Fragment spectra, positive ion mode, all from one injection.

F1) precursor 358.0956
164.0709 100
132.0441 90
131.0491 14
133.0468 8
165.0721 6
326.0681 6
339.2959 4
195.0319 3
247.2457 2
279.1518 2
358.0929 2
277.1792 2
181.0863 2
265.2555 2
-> [M+H]+ of C18H16ClN3O3, probably COC(=O)Nc1ccccc1COc1ccn(-c2ccc(Cl)cc2)n1. Confidence 0.74. Eluted at 425 s.
Peak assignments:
358.0929: C18H17ClN3O3+ precursor
326.0681: C17H13ClN3O2+ (CH4O lost)
164.0709: C9H10NO2+ (C9H7ClN2O lost)
132.0441: C8H6NO+
131.0491: C9H7O+
Ranked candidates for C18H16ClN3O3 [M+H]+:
COC(=O)Nc1ccccc1COc1ccn(-c2ccc(Cl)cc2)n1 (0.74)
something else (0.26)

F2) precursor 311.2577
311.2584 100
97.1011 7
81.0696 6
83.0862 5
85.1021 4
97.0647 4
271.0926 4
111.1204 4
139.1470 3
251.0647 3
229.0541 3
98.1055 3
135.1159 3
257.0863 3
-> Ion formula C19H35O3+; adduct and structure open. Eluted at 426 s.

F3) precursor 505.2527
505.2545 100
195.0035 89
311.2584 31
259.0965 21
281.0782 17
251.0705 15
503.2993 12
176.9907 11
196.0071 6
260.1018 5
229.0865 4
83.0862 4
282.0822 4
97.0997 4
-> Tentatively the lipid LPG 16:1 (C22H43O9P, [M+Na]+). Confidence 0.58. Eluted at 426 s.
Peak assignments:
505.2545: C22H43NaO9P+ precursor
311.2584: C19H35O3+ (C3H8NaO6P lost)
281.0782: C10H18O7P+
259.0965: C15H15O4+
229.0865: C14H13O3+
195.0035: C3H9NaO6P+
83.0862: C6H11+

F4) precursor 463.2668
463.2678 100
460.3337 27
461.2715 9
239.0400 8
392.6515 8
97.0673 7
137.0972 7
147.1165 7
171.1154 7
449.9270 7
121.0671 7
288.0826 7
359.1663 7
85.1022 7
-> Ion formula probably C24H40NaO7+. A better scan would help confirm this. Eluted at 432 s.

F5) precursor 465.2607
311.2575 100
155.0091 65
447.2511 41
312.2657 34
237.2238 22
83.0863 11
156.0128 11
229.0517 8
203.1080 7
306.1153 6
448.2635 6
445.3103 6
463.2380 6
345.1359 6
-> Likely the lipid LPG 16:1 (C22H43O9P, [M+H-H2O]+). Confidence 0.75. Eluted at 436 s.
Peak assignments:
447.2511: C22H40O7P+ (H2O lost)
311.2575: C19H35O3+ (C3H7O5P lost)
83.0863: C6H11+

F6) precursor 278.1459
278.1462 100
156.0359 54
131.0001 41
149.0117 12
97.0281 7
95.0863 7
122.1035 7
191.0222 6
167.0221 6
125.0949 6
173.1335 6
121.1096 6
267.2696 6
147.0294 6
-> Fragments with one fitting formula: 97.0281 C5H5O2+. Eluted at 437 s.

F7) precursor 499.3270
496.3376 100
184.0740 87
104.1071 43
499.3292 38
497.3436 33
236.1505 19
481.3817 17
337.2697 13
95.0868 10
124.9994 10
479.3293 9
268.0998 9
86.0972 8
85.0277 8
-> Fragments with one fitting formula: 104.1071 C5H14NO+, 85.0277 C4H5O2+. Eluted at 438 s.

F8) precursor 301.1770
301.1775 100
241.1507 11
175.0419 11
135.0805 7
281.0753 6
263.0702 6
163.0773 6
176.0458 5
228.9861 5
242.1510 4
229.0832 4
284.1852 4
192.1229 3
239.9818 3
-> Ion formula probably C17H26NaO3+. A better scan would help confirm this. Eluted at 439 s.

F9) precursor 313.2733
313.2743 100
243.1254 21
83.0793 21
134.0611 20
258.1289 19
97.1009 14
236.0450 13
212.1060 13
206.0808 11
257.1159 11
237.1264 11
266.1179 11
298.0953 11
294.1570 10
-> Ion formula probably C19H37O3+. A better scan would help confirm this. Eluted at 439 s.

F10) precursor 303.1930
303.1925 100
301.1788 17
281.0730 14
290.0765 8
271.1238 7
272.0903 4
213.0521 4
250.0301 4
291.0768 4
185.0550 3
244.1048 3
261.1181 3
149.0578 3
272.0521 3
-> Ion formula probably C17H28NaO3+. Eluted at 441 s.

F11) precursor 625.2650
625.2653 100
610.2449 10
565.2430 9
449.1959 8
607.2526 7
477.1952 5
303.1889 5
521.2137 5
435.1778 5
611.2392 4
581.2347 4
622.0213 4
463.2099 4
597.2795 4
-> Ion formula probably C35H37N4O7+. A better scan would help confirm this. Confidence 0.81. Eluted at 443 s.
Peak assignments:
625.2653: C35H37N4O7+ precursor
607.2526: C35H35N4O6+ (H2O lost)
565.2430: C33H33N4O5+ (C2H4O2 lost)
521.2137: C28H31N3O7+•
477.1952: C34H25N2O+ (CH12N2O6 lost)
435.1778: C24H25N3O5+•

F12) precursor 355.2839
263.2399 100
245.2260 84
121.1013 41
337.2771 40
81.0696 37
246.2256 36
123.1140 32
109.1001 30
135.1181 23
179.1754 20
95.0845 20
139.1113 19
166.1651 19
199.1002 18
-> Ion formula C21H39O4+; adduct and structure open. Much of the strong signal is not assigned to this ion. Eluted at 446 s.

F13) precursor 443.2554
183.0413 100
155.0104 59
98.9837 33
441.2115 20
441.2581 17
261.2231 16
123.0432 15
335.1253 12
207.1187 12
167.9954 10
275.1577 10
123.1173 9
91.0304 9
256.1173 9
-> Ion formula probably C23H40O6P+. Confidence 0.58. Eluted at 446 s.
Peak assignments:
183.0413: C5H12O5P+
155.0104: C3H8O5P+
123.1173: C9H15+
123.0432: C7H7O2+
98.9837: H4O4P+
Ranked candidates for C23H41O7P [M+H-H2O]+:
Cyclipostin A, CCCCC(O)CCCCCCCCCCCOP1(=O)OCC2COC(=O)C2=C(C)O1 (0.09)
Cyclipostin D, CC1=C2C(=O)OCC2COP(=O)(OCCCCCCCCCCCCCCC(C)O)O1 (0.07)
Cyclipostin A2, CC1=C2C(=O)OCC2COP(=O)(OCCCCCCCCCCCC(O)CC(C)C)O1 (0.07)
something else (0.77)

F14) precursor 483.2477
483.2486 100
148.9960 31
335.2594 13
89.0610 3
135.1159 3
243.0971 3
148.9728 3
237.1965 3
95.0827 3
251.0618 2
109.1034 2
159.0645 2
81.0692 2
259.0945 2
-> Ion formula C23H41NaO7P+; adduct and structure open. A better scan would help confirm this. Eluted at 447 s.

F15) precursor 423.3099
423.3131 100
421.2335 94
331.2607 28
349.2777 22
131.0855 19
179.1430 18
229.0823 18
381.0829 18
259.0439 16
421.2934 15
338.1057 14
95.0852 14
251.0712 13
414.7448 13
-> Fragments with one fitting formula: 131.0855 C10H11+, 95.0852 C7H11+. Eluted at 451 s.

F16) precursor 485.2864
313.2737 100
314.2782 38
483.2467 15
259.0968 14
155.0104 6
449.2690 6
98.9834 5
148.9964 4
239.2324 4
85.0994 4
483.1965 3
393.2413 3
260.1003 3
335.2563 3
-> Likely the lipid LPG 16:0 (C22H45O9P, [M+H]+). Confidence 0.87. Eluted at 452 s.
Peak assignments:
313.2737: C19H37O3+ (C3H9O6P lost)
155.0104: C3H8O5P+
98.9834: H4O4P+

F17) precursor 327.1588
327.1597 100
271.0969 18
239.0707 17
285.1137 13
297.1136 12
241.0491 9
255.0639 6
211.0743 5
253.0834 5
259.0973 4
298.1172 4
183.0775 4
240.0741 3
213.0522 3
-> C20H23O4+; most likely C20H22O4 as [M+H]+. No structure assigned. A better scan would help confirm this. Confidence 0.71. Eluted at 457 s.
Peak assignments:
327.1597: C20H23O4+ precursor
271.0969: C16H15O4+ (C4H8 lost)
259.0973: C15H15O4+ (C5H8 lost)
255.0639: C15H11O4+ (C5H12 lost)
241.0491: C14H9O4+ (C6H14 lost)
239.0707: C15H11O3+ (C5H12O lost)
211.0743: C14H11O2+ (C6H12O2 lost)
Ranked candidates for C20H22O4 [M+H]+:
Dentatin, C=CC(C)(C)c1c2c(c(OC)c3ccc(=O)oc13)C=CC(C)(C)O2 (0.28)
C=CC(C)(C)c1c(OC)c2c(c3ccc(=O)oc13)OC(C)(C)C=C2 (0.09)
Pulverochromenol, CC(C)=CCc1c2c(cc3c(=O)cc(CO)oc13)C=CC(C)(C)O2 (0.09)
something else (0.54)

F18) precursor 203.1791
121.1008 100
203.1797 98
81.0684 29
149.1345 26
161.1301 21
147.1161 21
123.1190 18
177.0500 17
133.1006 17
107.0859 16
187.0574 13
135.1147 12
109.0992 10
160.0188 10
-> Ion formula C15H23+; adduct and structure open. Eluted at 460 s.

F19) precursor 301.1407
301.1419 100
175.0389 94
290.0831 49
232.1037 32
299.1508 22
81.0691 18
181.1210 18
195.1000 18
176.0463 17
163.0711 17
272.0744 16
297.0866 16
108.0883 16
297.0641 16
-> Ion formula probably C16H22NaO4+. Eluted at 460 s.

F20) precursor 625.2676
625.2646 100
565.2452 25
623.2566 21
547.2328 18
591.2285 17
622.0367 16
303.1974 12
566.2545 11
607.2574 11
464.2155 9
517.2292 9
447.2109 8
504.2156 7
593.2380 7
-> Ion formula probably C35H37N4O7+. A better scan would help confirm this. Confidence 0.77. Eluted at 464 s.
Peak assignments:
625.2646: C35H37N4O7+ precursor
593.2380: C34H33N4O6+ (CH4O lost)
565.2452: C33H33N4O5+ (C2H4O2 lost)
547.2328: C33H31N4O4+ (C2H6O3 lost)
504.2156: C33H30NO4+ (C2H7N3O3 lost)
447.2109: C23H31N2O7+ (C12H6N2 lost)
303.1974: C22H25N+•

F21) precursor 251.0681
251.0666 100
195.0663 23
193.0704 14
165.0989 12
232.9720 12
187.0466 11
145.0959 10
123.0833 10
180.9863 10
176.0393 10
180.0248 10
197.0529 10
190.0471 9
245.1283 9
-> Ion formula probably C14H12NaO3+. Another ion of the same compound would help confirm this. Eluted at 466 s.

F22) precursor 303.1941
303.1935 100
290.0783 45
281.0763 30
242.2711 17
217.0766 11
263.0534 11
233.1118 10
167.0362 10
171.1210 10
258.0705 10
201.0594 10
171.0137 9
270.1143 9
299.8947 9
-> Ion formula probably C17H28NaO3+. A better scan would help confirm this. Much of the strong signal is not assigned to this ion. Eluted at 466 s.

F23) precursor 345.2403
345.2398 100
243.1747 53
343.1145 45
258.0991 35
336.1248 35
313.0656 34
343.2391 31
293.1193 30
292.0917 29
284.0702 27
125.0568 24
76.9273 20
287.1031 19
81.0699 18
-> Ion formula probably C20H34NaO3+. A better scan would help confirm this. Much of the strong signal is not assigned to this ion. Eluted at 469 s.

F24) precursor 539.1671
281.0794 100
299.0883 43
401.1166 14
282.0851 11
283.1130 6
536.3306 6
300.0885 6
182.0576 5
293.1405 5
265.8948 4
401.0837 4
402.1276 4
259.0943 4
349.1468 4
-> Ion formula probably C30H28NaO8+. Confidence 0.87. Eluted at 469 s.
Peak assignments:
401.1166: C28H17O3+ (C2H11NaO5 lost)
299.0883: C15H16NaO5+
281.0794: C15H14NaO4+
259.0943: C13H16NaO4+

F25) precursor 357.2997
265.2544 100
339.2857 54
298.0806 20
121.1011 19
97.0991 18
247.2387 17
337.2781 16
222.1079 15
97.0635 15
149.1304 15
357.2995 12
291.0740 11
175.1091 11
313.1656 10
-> Ion formula C21H41O4+; adduct and structure open. Eluted at 472 s.

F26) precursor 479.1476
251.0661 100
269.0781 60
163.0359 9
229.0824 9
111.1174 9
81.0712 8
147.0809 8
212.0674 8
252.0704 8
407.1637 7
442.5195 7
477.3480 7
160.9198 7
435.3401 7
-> Ion formula probably C28H24NaO6+. A better scan would help confirm this. Eluted at 474 s.

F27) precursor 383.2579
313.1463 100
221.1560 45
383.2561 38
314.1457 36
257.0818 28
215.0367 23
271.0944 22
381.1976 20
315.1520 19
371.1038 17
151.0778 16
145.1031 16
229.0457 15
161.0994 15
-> Ion formula probably C25H35O3+. A better scan would help confirm this. Much of the strong signal is not assigned to this ion. Eluted at 475 s.

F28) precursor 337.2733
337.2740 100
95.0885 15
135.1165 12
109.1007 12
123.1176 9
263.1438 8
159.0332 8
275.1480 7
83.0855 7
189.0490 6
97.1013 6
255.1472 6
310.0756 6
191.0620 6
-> Ion formula probably C21H37O3+. Eluted at 479 s.

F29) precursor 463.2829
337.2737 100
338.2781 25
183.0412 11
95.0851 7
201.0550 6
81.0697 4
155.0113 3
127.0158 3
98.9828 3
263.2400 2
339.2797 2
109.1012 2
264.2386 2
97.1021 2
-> [M+H]+ of C23H43O7P; a weak lead is CCCCCC=CCC=CCCCCCCCC(=O)OCC(O)COP(=O)(O)OCC or something close to it. Confidence 0.52. Eluted at 479 s.
Peak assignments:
337.2737: C21H37O3+ (C2H7O4P lost)
201.0550: C12H9O3+
183.0412: C5H12O5P+
95.0851: C7H11+
81.0697: C6H9+
Ranked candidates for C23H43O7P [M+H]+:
CCCCCC=CCC=CCCCCCCCC(=O)OCC(O)COP(=O)(O)OCC (0.41)
CCCCCC=CCC=CCCCCCCCC(=O)OC(CO)COP(=O)(O)OCC (in silico) (0.05)
something else (0.54)

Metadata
Organism or sample type: Citrus sinensis
MS platform: maXis 4G
Study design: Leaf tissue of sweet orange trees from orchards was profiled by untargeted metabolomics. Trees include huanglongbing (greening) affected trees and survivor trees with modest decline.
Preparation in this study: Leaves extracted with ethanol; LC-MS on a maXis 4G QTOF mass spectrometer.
Material: leaf
Extract: ethanol
Method: maXis 4G LC-MS
Dataset: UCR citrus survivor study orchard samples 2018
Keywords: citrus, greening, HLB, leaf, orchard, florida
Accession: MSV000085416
